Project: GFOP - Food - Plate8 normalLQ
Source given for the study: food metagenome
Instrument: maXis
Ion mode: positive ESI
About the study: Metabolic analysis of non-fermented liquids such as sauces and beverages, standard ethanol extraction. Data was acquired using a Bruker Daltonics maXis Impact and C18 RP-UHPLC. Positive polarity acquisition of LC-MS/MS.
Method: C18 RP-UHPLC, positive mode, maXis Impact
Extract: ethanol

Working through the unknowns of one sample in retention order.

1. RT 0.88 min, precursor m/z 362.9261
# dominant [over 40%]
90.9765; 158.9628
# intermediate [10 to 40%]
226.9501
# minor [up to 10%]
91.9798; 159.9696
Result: Reads as salt cluster ion (C5H5O10Na6+). Confidence 0.94.

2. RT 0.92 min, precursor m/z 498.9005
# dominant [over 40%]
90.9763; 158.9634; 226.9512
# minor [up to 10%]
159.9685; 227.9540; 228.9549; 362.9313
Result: Reads as salt cluster ion (C7H3O10F6Na6+). Confidence 0.96.

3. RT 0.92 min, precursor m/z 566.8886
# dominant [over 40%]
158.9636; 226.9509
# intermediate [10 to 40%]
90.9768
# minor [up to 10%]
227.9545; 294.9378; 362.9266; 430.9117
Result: Likely inorganic or metal-containing ion. Confidence 0.80.

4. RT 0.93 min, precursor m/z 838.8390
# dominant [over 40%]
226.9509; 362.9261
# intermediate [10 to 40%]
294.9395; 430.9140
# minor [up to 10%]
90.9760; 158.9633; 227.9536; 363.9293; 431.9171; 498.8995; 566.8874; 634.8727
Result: Reads as salt cluster ion (C12H8O20F6Na11+). Confidence 0.89.

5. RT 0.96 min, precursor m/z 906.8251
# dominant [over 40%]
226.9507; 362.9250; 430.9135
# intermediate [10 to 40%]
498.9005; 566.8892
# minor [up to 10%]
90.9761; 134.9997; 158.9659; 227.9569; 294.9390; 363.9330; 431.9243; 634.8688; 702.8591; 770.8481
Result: Reads as salt cluster ion (C13H13O26Na14+). Confidence 0.90.

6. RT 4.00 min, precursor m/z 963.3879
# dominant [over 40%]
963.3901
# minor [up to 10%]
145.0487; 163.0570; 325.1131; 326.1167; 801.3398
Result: [M+Na]+ of C38H68O26; a weak lead is CCCCCCCCOC1OC(CO)C(O)C(O)C1OC1OC(CO)C(O)C(OC2OC(CO)C(O)C(OC3OC(CO)C(O)C(OC4OC(CO)C(O)C(O)C4O)C3O)C2O)C1O or something close to it. This ion alone may not settle the call. Confidence 0.51.
Peaks:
- m/z 145.0487 C6H9O4+
- m/z 325.1131 C12H21O10+
- m/z 963.3901 C38H68NaO26+ (precursor)

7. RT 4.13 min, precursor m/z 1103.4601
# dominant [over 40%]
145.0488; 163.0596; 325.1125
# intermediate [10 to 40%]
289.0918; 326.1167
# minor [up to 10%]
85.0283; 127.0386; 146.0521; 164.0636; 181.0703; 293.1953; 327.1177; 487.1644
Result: Best ion formula, uncertain: C44H79O31+. Confidence 0.61.
Peaks:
- m/z 85.0283 C4H5O2+
- m/z 127.0386 C6H7O3+
- m/z 145.0488 C6H9O4+
- m/z 163.0596 C6H11O5+
- m/z 289.0918 C12H17O8+
- m/z 293.1953 C14H29O6+
- m/z 325.1125 C12H21O10+

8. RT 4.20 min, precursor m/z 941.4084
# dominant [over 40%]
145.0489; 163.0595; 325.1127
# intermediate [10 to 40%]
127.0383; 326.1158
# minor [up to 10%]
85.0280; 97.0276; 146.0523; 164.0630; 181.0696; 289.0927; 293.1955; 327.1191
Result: [M+H]+ of C38H68O26; a weak lead is CCCCCCCCOC1OC(CO)C(O)C(O)C1OC1OC(CO)C(O)C(OC2OC(CO)C(O)C(OC3OC(CO)C(O)C(OC4OC(CO)C(O)C(O)C4O)C3O)C2O)C1O or something close to it. Class: Fatty Acyls. Confidence 0.52.
Peaks:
- m/z 85.0280 C4H5O2+
- m/z 127.0383 C6H7O3+
- m/z 145.0489 C6H9O4+
- m/z 163.0595 C6H11O5+
- m/z 293.1955 C14H29O6+
- m/z 325.1127 C12H21O10+

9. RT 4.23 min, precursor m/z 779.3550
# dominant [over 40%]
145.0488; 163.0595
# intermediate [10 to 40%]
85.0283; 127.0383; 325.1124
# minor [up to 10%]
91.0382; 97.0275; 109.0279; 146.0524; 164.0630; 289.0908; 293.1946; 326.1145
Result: [M+H]+ of C32H58O21; a weak lead is CCCCCCCCOC1OC(COC2OC(COC3OC(COC4OC(CO)C(O)C(O)C4O)C(O)C(O)C3O)C(O)C(O)C2O)C(O)C(O)C1O or something close to it. Confidence 0.52.
Peaks:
- m/z 85.0283 C4H5O2+
- m/z 127.0383 C6H7O3+
- m/z 145.0488 C6H9O4+
- m/z 163.0595 C6H11O5+
- m/z 325.1124 C12H21O10+

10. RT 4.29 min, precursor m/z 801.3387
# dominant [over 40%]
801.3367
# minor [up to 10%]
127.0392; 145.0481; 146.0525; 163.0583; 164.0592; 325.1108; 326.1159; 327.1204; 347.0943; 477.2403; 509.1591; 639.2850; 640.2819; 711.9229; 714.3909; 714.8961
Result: [M+Na]+ of C32H58O21; a weak lead is CCCCCCCCOC1OC(COC2OC(COC3OC(COC4OC(CO)C(O)C(O)C4O)C(O)C(O)C3O)C(O)C(O)C2O)C(O)C(O)C1O or something close to it. This ion alone may not settle the call. Confidence 0.51.
Peaks:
- m/z 127.0392 C6H7O3+
- m/z 145.0481 C6H9O4+
- m/z 163.0583 C6H11O5+
- m/z 639.2850 C28H47O16+
- m/z 801.3367 C32H58NaO21+ (precursor)

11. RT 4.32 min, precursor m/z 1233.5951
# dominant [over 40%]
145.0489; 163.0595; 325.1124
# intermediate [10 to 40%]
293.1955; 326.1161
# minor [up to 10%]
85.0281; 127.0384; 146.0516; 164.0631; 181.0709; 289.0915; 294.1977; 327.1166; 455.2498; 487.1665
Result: Best ion formula, uncertain: C59H93O27+. Confidence 0.51.
Peaks:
- m/z 85.0281 C4H5O2+
- m/z 127.0384 C6H7O3+
- m/z 145.0489 C6H9O4+
- m/z 163.0595 C6H11O5+
- m/z 289.0915 C12H17O8+
- m/z 293.1955 C14H29O6+
- m/z 325.1124 C12H21O10+
- m/z 487.1665 C36H23O2+

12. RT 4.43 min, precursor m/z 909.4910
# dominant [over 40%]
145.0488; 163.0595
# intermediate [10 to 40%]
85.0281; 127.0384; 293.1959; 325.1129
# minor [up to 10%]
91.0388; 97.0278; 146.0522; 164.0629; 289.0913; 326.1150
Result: Ion C40H77O22+, likely [2M+H]+ of C20H38O11; structure open. This ion alone may not settle the call. Confidence 0.85.
Peaks:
- m/z 85.0281 C4H5O2+
- m/z 127.0384 C6H7O3+
- m/z 145.0488 C6H9O4+
- m/z 163.0595 C6H11O5+
- m/z 293.1959 C14H29O6+
- m/z 325.1129 C12H21O10+

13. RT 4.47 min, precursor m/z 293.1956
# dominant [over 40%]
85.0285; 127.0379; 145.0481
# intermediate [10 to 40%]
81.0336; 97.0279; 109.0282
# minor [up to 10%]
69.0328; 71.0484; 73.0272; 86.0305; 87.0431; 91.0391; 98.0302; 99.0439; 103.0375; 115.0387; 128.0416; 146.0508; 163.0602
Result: [M+H]+ of C14H28O6; a weak lead is Octyl beta-D-glucopyranoside, CCCCCCCCOC1OC(CO)C(O)C(O)C1O or something close to it. Confidence 0.55.
Peaks:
- m/z 69.0328 C4H5O+
- m/z 81.0336 C5H5O+
- m/z 85.0285 C4H5O2+
- m/z 87.0431 C4H7O2+
- m/z 91.0391 C3H7O3+
- m/z 97.0279 C5H5O2+
- m/z 99.0439 C5H7O2+
- m/z 109.0282 C6H5O2+
- m/z 115.0387 C5H7O3+
- m/z 127.0379 C6H7O3+
- m/z 145.0481 C6H9O4+
- m/z 163.0602 C6H11O5+

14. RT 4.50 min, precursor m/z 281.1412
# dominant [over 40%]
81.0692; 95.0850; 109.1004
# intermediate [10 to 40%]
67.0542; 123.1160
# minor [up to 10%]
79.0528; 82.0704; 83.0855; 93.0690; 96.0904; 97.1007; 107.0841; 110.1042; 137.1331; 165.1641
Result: Candidate ion formulas, none certain: C12H25O5S+ (75% of fragment height). Top candidate: [M+H]+ of C12H24O5S. Assuming C12H25O5S+: fragment formulas: 123.1160 C9H15+, 109.1004 C8H13+, 97.1007 C7H13+, 95.0850 C7H11+, 93.0690 C7H9+, 83.0855 C6H11+, 81.0692 C6H9+, 67.0542 C5H7+.

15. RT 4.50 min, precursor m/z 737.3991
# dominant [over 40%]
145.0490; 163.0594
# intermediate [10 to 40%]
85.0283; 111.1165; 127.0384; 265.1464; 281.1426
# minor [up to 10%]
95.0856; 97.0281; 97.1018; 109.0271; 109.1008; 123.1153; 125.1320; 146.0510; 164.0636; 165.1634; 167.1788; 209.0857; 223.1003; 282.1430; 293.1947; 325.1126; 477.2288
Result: Low-mass fragments fit 165.1634 C12H21+, 111.1165 C8H15+, 109.1008 C8H13+, 97.0281 C5H5O2+, 85.0283 C4H5O2+.
